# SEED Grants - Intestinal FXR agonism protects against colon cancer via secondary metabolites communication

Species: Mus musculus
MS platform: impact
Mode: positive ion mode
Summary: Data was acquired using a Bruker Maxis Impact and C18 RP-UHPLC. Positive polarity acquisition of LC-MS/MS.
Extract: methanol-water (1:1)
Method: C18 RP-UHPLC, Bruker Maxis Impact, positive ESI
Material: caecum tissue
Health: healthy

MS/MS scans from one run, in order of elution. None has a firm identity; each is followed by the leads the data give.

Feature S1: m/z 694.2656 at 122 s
84.081(4) C5H10N+
126.054(10) C6H8NO2+
127.056(4)
138.056(100) C7H8NO2+
168.064(59) C8H10NO3+
169.069(8)
186.076(9) C8H12NO4+
204.086(9) C8H14NO5+
230.080(6) C13H12NO3+
419.165(24) C22H27O8+
493.188(4) C21H33O13+
622.026(23)
623.029(5)
Best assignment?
Tentative composition C33H44NO15+.

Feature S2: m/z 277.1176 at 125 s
84.044(6) C4H6NO+ loss of C10H11NO3
91.055(7) C7H7+ loss of C7H10N2O4
93.070(5) C7H9+ loss of C7H8N2O4
103.060(10)
120.080(100) C8H10N+ loss of C6H7NO4
130.086(4) C6H12NO2+ loss of C8H5NO2
135.053(6) C7H7N2O+ loss of C7H10O3
156.029(4) C6H6NO4+ loss of C8H11N
168.082(8) C12H10N+ loss of C2H7NO4
186.089(16) C12H12NO+ loss of C2H5NO3
187.053(5)
213.099(5)
233.126(6) C13H17N2O2+ loss of CO2
259.108(5) C14H15N2O3+ loss of H2O
Which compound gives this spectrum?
Tentative composition C14H17N2O4+. Class: Carboxylic acids and derivatives.

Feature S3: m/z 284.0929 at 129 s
108.051(4)
110.070(4)
130.064(6) C9H8N+ loss of C7H6O4
160.037(6) C9H6NO2+ loss of C7H8O2
165.069(5) C13H9+ loss of C3H5NO4
177.140(5)
178.051(5) C9H8NO3+ loss of C7H6O
182.087(5)
192.100(4)
193.066(4)
214.095(5)
238.087(100) C15H12NO2+ loss of CH2O2
239.090(27)
249.158(5)
267.112(8)
284.093(19) C16H14NO4+ precursor
Annotation?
Likely formula C16H13NO4 ([M+H]+, ion C16H14NO4+). This scan alone may not settle the call.

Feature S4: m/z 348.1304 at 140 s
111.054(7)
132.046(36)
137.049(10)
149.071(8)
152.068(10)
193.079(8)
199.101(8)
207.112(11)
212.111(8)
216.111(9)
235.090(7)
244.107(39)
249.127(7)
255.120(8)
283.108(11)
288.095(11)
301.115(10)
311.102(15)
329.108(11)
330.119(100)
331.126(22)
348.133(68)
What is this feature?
Neutral losses: H2O to 330.119, C2H8NO4P to 207.112. Formula: undetermined. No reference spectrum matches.

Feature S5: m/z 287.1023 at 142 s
79.055(8) C6H7+
93.046(6) C5H5N2+ loss of C10H10O4
103.054(100) C8H7+ loss of C7H8N2O4
104.057(8)
105.069(8) C8H9+ loss of C7H6N2O4
107.048(36) C7H7O+ loss of C8H8N2O3
108.054(5)
110.072(5)
121.039(21) C6H5N2O+ loss of C9H10O3
121.063(9) C8H9O+ loss of C7H6N2O3
131.049(6) C9H7O+ loss of C6H8N2O3
139.051(28) C6H7N2O2+ loss of C9H8O2
140.054(5)
144.080(5) C10H10N+ loss of C5H5NO4
146.057(5)
146.097(6) C10H12N+ loss of C5H3NO4
148.110(10)
170.094(9)
176.059(5)
186.089(11) C12H12NO+ loss of C3H3NO3
214.094(6)
287.103(37) C15H15N2O4+ precursor
What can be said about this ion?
Likely formula C15H14N2O4 ([M+H]+, ion C15H15N2O4+). This scan alone may not settle the call.

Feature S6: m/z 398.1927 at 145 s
110.069(26)
114.068(26)
153.073(13)
159.078(12) C11H11O+
183.115(11) C14H15+
211.070(11)
233.097(13) C17H13O+ loss of C6H15NO4
238.119(13)
245.131(13) C19H17+ loss of C4H11NO5
317.152(11) C22H21O2+ loss of CH7NO3
318.176(13)
319.165(16) C22H23O2+ loss of CH5NO3
334.178(44) C22H24NO2+ loss of CH2O2 + H2O
335.177(12)
337.170(12)
352.187(100) C22H26NO3+ loss of CH2O2
352.238(20)
353.186(52)
356.078(12)
380.186(11) C23H26NO4+ loss of H2O
381.142(29)
398.191(52) C23H28NO5+ precursor
What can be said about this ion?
Tentative composition C23H28NO5+. This scan alone may not settle the call.

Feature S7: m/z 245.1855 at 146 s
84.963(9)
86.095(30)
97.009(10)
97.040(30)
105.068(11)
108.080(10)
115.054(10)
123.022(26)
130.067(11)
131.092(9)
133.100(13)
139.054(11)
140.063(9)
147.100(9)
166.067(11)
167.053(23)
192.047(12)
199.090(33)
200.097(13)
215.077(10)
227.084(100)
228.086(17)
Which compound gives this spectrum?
The ion is C12H25N2O3+. This scan alone may not settle the call. Much of the strong signal is not assigned to this ion.

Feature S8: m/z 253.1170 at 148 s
120.078(9)
133.077(7) C8H9N2+ loss of C4H8O4
135.092(60) C8H11N2+ loss of C4H6O4
137.073(8)
146.083(13)
147.092(28) C9H11N2+ loss of C3H6O4
148.100(9)
149.106(38) C9H13N2+ loss of C3H4O4
150.114(8)
161.107(23) C10H13N2+ loss of C2H4O4
162.117(8)
173.104(10)
175.086(41) C10H11N2O+ loss of C2H6O3
176.092(11)
189.102(44) C11H13N2O+ loss of CH2O2 + H2O
193.096(21) C10H13N2O2+ loss of C2H4O2
194.106(16)
207.112(54) C11H15N2O2+ loss of CH2O2
208.117(45)
217.095(8) C12H13N2O2+ loss of 2 H2O
235.107(14) C12H15N2O3+ loss of H2O
253.118(100) C12H17N2O4+ precursor
What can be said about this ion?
[M+H]+ of C12H16N2O4; best candidate, uncertain: 3-ethyl-2,5-pyrazinedipropanoic acid, CCc1nc(CCC(=O)O)cnc1CCC(=O)O.
Ranked candidates for C12H16N2O4 [M+H]+: 3-ethyl-2,5-pyrazinedipropanoic acid, CCc1nc(CCC(=O)O)cnc1CCC(=O)O 55%; Cc1nc(CCC(=O)O)c(C)nc1CCC(=O)O 11%; other 34%
